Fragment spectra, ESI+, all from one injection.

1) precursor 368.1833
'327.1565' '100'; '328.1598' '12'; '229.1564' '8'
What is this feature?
Tentative composition C20H27NNaO4+. Estimated probability 0.57. Elutes at 320 s.

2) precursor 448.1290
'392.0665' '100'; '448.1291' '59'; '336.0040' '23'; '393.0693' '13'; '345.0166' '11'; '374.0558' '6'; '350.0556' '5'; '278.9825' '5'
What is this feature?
Reads as metal adduct ion. Estimated probability 0.50. Elutes at 321 s.

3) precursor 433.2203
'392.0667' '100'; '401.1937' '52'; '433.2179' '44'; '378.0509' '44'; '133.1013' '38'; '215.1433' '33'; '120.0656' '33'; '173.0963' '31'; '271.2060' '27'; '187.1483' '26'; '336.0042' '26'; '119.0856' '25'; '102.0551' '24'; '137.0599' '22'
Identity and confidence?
Tentative composition C22H34NaO7+. A better scan would help confirm this. Estimated probability 0.81. Elutes at 322 s.

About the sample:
Instrument: Q Exactive
Method: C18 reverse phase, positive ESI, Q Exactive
Run type: pooled QC
Project: Chemical and Genetic Fungal Diversity
